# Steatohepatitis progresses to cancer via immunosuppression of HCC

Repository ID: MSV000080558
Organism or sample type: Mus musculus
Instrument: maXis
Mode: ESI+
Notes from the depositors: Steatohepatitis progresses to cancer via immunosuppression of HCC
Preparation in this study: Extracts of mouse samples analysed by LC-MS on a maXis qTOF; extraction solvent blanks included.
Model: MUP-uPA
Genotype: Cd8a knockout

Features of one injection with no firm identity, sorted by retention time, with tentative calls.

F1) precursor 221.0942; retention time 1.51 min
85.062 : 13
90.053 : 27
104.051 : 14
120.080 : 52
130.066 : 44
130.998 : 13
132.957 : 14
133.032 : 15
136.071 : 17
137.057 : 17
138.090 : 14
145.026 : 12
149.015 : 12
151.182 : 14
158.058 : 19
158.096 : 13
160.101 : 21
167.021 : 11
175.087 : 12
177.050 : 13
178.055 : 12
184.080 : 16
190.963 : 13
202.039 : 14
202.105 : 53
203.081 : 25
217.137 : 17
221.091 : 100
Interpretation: Best ion formula, uncertain: C11H13N2O3+. A better scan would help confirm this.

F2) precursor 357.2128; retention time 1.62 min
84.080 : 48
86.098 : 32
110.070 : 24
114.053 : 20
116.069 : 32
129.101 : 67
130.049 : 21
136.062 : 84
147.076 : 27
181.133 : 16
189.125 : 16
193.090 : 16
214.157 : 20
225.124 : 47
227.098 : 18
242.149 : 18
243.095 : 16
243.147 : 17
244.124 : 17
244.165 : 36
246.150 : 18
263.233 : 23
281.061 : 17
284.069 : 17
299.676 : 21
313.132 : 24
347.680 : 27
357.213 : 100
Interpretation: Best ion formula, uncertain: C16H29N4O5+. A better scan would help confirm this.
Structure candidates for C16H28N4O5 [M+H]+, most likely first: Ile-Pro-Gln, CCC(C)C(N)C(=O)N1CCCC1C(=O)NC(CCC(N)=O)C(=O)O: 0.11; Leu-Pro-Gln, CC(C)CC(N)C(=O)N1CCCC1C(=O)NC(CCC(N)=O)C(=O)O: 0.07; other: 0.82

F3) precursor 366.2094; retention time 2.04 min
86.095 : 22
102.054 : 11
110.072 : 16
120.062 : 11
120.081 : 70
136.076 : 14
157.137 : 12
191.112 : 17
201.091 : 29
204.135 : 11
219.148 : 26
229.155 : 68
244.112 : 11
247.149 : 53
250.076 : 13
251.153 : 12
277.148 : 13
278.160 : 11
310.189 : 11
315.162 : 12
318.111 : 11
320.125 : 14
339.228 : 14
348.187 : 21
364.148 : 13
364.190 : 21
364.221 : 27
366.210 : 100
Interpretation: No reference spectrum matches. No formula scored well. Small ions: 120.081 C8H10N+, 102.054 C4H8NO2+. Often a marker: 120.081 (phenylalanine immonium); isomers are possible.
